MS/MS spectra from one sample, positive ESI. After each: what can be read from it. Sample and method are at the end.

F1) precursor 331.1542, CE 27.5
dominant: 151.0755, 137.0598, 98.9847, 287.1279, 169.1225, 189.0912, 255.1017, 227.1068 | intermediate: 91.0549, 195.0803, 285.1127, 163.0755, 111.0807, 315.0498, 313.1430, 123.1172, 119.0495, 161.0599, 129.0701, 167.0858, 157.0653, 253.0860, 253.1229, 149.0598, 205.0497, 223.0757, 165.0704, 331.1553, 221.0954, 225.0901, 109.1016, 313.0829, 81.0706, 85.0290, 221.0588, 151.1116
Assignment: C19H23O5+; most likely C19H22O5 as [M+H]+. No structure assigned. Estimated probability 0.84.
Fragment ions: 81.0706 = C6H9+ | 85.0290 = C4H5O2+ | 91.0549 = C7H7+ | 109.1016 = C8H13+ | 111.0807 = C7H11O+ | 119.0495 = C8H7O+ | 123.1172 = C9H15+ | 129.0701 = C10H9+ | 137.0598 = C8H9O2+ | 149.0598 = C9H9O2+ | 151.0755 = C9H11O2+ | 151.1116 = C10H15O+ | 157.0653 = C11H9O+ | 161.0599 = C10H9O2+ | 163.0755 = C10H11O2+ | 165.0704 = C13H9+ | 167.0858 = C13H11+ | 169.1225 = C10H17O2+ | 189.0912 = C12H13O2+ | 195.0803 = C14H11O+ | 205.0497 = C11H9O4+ | 227.1068 = C15H15O2+ | 253.0860 = C16H13O3+ (C3H10O2 lost) | 253.1229 = C17H17O2+ (C2H6O3 lost) | 255.1017 = C16H15O3+ (C3H8O2 lost) | 285.1127 = C17H17O4+ (C2H6O lost) | 287.1279 = C17H19O4+ (C2H4O lost) | 313.1430 = C19H21O4+ (H2O lost) | 331.1553 = C19H23O5+ precursor

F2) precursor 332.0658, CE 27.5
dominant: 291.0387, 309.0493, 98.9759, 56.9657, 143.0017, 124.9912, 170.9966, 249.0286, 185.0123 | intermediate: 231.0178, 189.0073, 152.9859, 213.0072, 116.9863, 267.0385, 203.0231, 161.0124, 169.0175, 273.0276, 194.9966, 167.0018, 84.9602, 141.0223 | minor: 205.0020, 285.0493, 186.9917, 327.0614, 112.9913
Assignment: Probably not a sample metabolite as such: calcium adduct ion, CaC11H18NO8+. Estimated probability 0.76.

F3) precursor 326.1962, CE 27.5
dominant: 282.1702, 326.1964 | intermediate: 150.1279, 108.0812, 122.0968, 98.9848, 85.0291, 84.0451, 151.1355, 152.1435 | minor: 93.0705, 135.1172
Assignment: Best ion formula, uncertain: C17H28NO5+. This spectrum alone may not be enough to confirm it. Estimated probability 0.55.
Fragment ions: 84.0451 = C4H6NO+ | 85.0291 = C4H5O2+ | 93.0705 = C7H9+ | 108.0812 = C7H10N+ | 122.0968 = C8H12N+ | 135.1172 = C10H15+ | 150.1279 = C10H16N+ | 152.1435 = C10H18N+ | 282.1702 = C15H24NO4+ (C2H4O lost) | 326.1964 = C17H28NO5+ precursor

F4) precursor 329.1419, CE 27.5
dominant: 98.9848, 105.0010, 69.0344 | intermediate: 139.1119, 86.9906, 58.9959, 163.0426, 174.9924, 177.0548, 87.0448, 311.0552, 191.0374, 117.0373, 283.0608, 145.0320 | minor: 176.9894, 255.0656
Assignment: Best ion formula, uncertain: C16H25O5S+. Estimated probability 0.51.
Fragment ions: 58.9959 = C2H3S+ | 69.0344 = C4H5O+ | 86.9906 = C3H3OS+ | 87.0448 = C4H7O2+ | 105.0010 = C3H5O2S+ | 117.0373 = C5H9OS+ | 139.1119 = C9H15O+ | 145.0320 = C6H9O2S+ | 163.0426 = C6H11O3S+ | 177.0548 = C10H9O3+ | 191.0374 = C7H11O4S+

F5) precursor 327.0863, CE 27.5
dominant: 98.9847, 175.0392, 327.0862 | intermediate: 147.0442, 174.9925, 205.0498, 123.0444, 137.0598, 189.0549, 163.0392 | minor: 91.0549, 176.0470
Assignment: Composition C18H15O6+; not identified further.

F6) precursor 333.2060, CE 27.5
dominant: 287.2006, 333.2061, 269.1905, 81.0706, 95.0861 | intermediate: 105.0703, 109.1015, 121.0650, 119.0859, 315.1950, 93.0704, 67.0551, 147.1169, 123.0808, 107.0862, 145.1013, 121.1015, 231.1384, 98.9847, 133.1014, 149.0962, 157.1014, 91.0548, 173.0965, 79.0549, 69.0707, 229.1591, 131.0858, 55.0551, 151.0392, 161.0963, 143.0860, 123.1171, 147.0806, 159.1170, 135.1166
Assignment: C20H29O4+; most likely C20H28O4 as [M+H]+. No structure assigned. Estimated probability 0.89.
Fragment ions: 55.0551 = C4H7+ | 67.0551 = C5H7+ | 69.0707 = C5H9+ | 79.0549 = C6H7+ | 81.0706 = C6H9+ | 91.0548 = C7H7+ | 93.0704 = C7H9+ | 95.0861 = C7H11+ | 105.0703 = C8H9+ | 107.0862 = C8H11+ | 109.1015 = C8H13+ | 119.0859 = C9H11+ | 121.0650 = C8H9O+ | 121.1015 = C9H13+ | 123.0808 = C8H11O+ | 123.1171 = C9H15+ | 131.0858 = C10H11+ | 133.1014 = C10H13+ | 135.1166 = C10H15+ | 143.0860 = C11H11+ | 145.1013 = C11H13+ | 147.0806 = C10H11O+ | 147.1169 = C11H15+ | 149.0962 = C10H13O+ | 151.0392 = C8H7O3+ | 157.1014 = C12H13+ | 159.1170 = C12H15+ | 161.0963 = C11H13O+ | 173.0965 = C12H13O+ | 229.1591 = C16H21O+ | 231.1384 = C15H19O2+ | 269.1905 = C19H25O+ (CH2O2 + H2O lost) | 287.2006 = C19H27O2+ (CH2O2 lost) | 315.1950 = C20H27O3+ (H2O lost) | 333.2061 = C20H29O4+ precursor

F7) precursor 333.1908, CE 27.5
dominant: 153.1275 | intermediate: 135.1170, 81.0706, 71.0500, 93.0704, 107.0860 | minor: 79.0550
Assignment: C16H29O7+; most likely C16H28O7 as [M+H]+. No structure assigned. Estimated probability 0.86.
Fragment ions: 71.0500 = C4H7O+ | 79.0550 = C6H7+ | 81.0706 = C6H9+ | 93.0704 = C7H9+ | 107.0860 = C8H11+ | 135.1170 = C10H15+ | 153.1275 = C10H17O+

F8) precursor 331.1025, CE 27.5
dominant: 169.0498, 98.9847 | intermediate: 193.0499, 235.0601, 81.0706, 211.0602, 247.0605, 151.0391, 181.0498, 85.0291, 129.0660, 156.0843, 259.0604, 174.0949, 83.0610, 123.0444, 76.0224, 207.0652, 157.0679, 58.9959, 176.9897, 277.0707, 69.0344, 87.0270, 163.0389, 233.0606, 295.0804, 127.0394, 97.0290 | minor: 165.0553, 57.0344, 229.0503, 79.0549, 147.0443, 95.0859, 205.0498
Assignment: [M+H]+ of C14H18O9; a weak lead is Myrciaphenone A, CC(=O)c1c(O)cc(O)cc1OC1OC(CO)C(O)C(O)C1O or something close to it. Estimated probability 0.50.
Ranked candidates for C14H18O9 [M+H]+: Myrciaphenone A, CC(=O)c1c(O)cc(O)cc1OC1OC(CO)C(O)C(O)C1O: 0.13 | other: 0.87
Fragment ions: 57.0344 = C3H5O+ | 69.0344 = C4H5O+ | 79.0549 = C6H7+ | 81.0706 = C6H9+ | 85.0291 = C4H5O2+ | 95.0859 = C7H11+ | 97.0290 = C5H5O2+ | 123.0444 = C7H7O2+ | 127.0394 = C6H7O3+ | 147.0443 = C9H7O2+ | 151.0391 = C8H7O3+ | 163.0389 = C9H7O3+ | 165.0553 = C9H9O3+ | 169.0498 = C8H9O4+ | 181.0498 = C9H9O4+ | 193.0499 = C10H9O4+ | 205.0498 = C11H9O4+ | 207.0652 = C11H11O4+ | 211.0602 = C10H11O5+ | 229.0503 = C13H9O4+ | 235.0601 = C12H11O5+ (C2H8O4 lost) | 247.0605 = C13H11O5+ (CH8O4 lost) | 259.0604 = C14H11O5+ (H8O4 lost) | 277.0707 = C14H13O6+ (3 H2O lost)

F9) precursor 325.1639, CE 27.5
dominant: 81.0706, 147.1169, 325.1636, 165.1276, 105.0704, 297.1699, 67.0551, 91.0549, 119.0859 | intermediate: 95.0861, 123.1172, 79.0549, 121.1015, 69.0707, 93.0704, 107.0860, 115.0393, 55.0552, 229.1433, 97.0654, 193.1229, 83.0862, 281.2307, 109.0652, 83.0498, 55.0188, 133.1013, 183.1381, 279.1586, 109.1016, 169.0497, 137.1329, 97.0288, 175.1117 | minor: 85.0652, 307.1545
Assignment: Mass differences fit CO to 297.1699. Fragments with one fitting formula: 169.0497 C8H9O4+, 165.1276 C11H17O+, 147.1169 C11H15+, 137.1329 C10H17+, 133.1013 C10H13+, 123.1172 C9H15+, 121.1015 C9H13+, 119.0859 C9H11+, 115.0393 C5H7O3+, 109.1016 C8H13+, 109.0652 C7H9O+, 107.0860 C8H11+, 105.0704 C8H9+, 97.0654 C6H9O+, 97.0288 C5H5O2+, 95.0861 C7H11+, 93.0704 C7H9+, 91.0549 C7H7+, 83.0862 C6H11+.

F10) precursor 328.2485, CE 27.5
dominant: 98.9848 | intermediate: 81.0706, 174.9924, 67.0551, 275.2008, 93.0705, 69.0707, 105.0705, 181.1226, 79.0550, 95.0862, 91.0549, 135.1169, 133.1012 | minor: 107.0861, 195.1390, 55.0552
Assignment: C18H34NO4+; most likely C18H30O4 as [M+NH4]+. No structure assigned. Some main peaks are unassigned, so the spectrum may be mixed.

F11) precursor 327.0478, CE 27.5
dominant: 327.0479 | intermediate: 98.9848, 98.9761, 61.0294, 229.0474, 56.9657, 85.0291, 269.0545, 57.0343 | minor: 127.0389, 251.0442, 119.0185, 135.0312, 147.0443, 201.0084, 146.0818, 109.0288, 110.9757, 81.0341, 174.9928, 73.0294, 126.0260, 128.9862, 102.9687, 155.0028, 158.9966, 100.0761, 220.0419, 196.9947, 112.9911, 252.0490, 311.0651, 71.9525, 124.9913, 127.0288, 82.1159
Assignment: Best ion formula, uncertain: C15H12NaO7+.

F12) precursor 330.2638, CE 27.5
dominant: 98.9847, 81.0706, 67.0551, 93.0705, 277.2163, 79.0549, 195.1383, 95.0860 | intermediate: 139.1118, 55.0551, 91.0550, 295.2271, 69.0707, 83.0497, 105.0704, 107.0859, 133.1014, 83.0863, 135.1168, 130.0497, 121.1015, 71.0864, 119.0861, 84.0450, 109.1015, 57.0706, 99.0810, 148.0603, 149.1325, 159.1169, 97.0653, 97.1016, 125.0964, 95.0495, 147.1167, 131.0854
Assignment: Composition C18H36NO4+; not identified further. Estimated probability 0.99.
Fragment ions: 55.0551 = C4H7+ | 57.0706 = C4H9+ | 67.0551 = C5H7+ | 69.0707 = C5H9+ | 71.0864 = C5H11+ | 79.0549 = C6H7+ | 81.0706 = C6H9+ | 83.0497 = C5H7O+ | 83.0863 = C6H11+ | 91.0550 = C7H7+ | 93.0705 = C7H9+ | 95.0495 = C6H7O+ | 95.0860 = C7H11+ | 97.0653 = C6H9O+ | 97.1016 = C7H13+ | 99.0810 = C6H11O+ | 105.0704 = C8H9+ | 107.0859 = C8H11+ | 109.1015 = C8H13+ | 119.0861 = C9H11+ | 121.1015 = C9H13+ | 125.0964 = C8H13O+ | 131.0854 = C10H11+ | 133.1014 = C10H13+ | 135.1168 = C10H15+ | 139.1118 = C9H15O+ | 147.1167 = C11H15+ | 149.1325 = C11H17+ | 159.1169 = C12H15+ | 277.2163 = C18H29O2+ (2 H2O + NH3 lost) | 295.2271 = C18H31O3+ (H2O + NH3 lost)

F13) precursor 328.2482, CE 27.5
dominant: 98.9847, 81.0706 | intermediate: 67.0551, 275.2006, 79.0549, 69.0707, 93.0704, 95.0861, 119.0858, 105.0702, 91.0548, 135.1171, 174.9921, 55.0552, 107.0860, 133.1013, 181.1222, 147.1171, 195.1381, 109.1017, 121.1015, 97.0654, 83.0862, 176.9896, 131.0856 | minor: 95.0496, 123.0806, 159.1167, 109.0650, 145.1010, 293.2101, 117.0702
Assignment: C18H34NO4+; most likely C18H30O4 as [M+NH4]+. No structure assigned. Estimated probability 0.83.
Fragment ions: 55.0552 = C4H7+ | 67.0551 = C5H7+ | 69.0707 = C5H9+ | 79.0549 = C6H7+ | 81.0706 = C6H9+ | 83.0862 = C6H11+ | 91.0548 = C7H7+ | 93.0704 = C7H9+ | 95.0496 = C6H7O+ | 95.0861 = C7H11+ | 97.0654 = C6H9O+ | 105.0702 = C8H9+ | 107.0860 = C8H11+ | 109.0650 = C7H9O+ | 109.1017 = C8H13+ | 117.0702 = C9H9+ | 119.0858 = C9H11+ | 121.1015 = C9H13+ | 123.0806 = C8H11O+ | 131.0856 = C10H11+ | 133.1013 = C10H13+ | 135.1171 = C10H15+ | 145.1010 = C11H13+ | 147.1171 = C11H15+ | 159.1167 = C12H15+ | 181.1222 = C11H17O2+ | 195.1381 = C12H19O2+ | 275.2006 = C18H27O2+ (2 H2O + NH3 lost)

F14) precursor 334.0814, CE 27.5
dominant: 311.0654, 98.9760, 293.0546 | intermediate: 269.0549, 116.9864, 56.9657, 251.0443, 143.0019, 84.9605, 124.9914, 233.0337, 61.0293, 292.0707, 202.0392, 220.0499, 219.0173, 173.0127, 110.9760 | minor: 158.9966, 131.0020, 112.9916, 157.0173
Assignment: Probably not a sample metabolite as such: calcium adduct ion, CaC11H20NO8+. Estimated probability 0.66.

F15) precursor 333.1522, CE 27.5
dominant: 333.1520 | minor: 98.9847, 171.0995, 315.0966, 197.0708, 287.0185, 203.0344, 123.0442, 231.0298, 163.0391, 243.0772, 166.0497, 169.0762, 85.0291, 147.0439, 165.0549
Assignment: Mass differences fit C6H10O5 to 171.0995. Fragments with one fitting formula: 166.0497 C8H8NO3+, 123.0442 C7H7O2+, 85.0291 C4H5O2+.

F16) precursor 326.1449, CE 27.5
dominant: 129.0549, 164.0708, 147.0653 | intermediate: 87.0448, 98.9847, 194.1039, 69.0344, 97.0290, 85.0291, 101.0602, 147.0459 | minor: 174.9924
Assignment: Best ion formula, uncertain: C12H24NO9+. Estimated probability 0.83.
Fragment ions: 69.0344 = C4H5O+ | 85.0291 = C4H5O2+ | 87.0448 = C4H7O2+ | 97.0290 = C5H5O2+ | 101.0602 = C5H9O2+ | 129.0549 = C6H9O3+ | 147.0653 = C6H11O4+ | 164.0708 = C9H10NO2+

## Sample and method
Organism listed for the study: Biancaea decapetala
Instrument: Q Exactive
Data set: Reference metabolome of Biancaea decapetala, several tissues, redundant spectra removed
